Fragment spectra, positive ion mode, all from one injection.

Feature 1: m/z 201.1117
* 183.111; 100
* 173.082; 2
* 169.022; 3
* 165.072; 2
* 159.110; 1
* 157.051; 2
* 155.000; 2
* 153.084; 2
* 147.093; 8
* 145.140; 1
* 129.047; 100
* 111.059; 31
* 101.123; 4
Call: Tentative composition C10H17O4+. A better scan would help confirm this. Much of the strong signal is not assigned to this ion. RT 7.1 min.

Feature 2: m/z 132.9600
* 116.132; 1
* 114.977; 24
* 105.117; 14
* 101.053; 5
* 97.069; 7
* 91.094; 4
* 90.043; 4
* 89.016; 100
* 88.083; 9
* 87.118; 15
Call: Likely inorganic or metal-containing ion. A better scan would help confirm this. RT 7.1 min.

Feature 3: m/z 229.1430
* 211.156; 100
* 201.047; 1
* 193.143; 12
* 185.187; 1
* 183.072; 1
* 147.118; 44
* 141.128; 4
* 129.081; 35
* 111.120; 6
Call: Composition C12H21O4+; not identified further. A better scan would help confirm this. Much of the strong signal is not assigned to this ion. RT 7.1 min.

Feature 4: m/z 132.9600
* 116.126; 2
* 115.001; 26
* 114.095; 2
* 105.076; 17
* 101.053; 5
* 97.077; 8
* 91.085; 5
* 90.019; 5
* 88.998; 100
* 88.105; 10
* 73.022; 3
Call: Likely inorganic or metal-containing ion. A better scan would help confirm this. RT 7.1 min.

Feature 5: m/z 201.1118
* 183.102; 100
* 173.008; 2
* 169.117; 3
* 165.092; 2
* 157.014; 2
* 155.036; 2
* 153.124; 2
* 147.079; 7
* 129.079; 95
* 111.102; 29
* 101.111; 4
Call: Tentative composition C10H17O4+. A better scan would help confirm this. RT 7.1 min.

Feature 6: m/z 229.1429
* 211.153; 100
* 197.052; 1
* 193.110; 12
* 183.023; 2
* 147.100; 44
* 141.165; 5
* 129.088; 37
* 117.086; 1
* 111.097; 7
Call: Tentative composition C12H21O4+. A better scan would help confirm this. Much of the strong signal is not assigned to this ion. RT 7.1 min.

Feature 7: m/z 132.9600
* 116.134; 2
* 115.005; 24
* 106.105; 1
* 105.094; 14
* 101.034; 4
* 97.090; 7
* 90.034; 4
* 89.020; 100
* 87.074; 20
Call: Likely inorganic or metal-containing ion. A better scan would help confirm this. RT 7.1 min.

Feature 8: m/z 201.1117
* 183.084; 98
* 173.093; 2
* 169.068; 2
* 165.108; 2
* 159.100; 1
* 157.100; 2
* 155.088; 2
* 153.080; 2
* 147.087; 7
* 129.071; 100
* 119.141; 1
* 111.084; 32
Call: Tentative composition C10H17O4+. A better scan would help confirm this. Much of the strong signal is not assigned to this ion. RT 7.1 min.

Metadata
Sample origin: Homo sapiens
Mass spectrometer: LTQ Orbitrap Velos (Thermo Scientific)
Material: maternal plasma
Study: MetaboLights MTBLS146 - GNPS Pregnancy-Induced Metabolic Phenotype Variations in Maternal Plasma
Keywords: Homo sapiens
MassIVE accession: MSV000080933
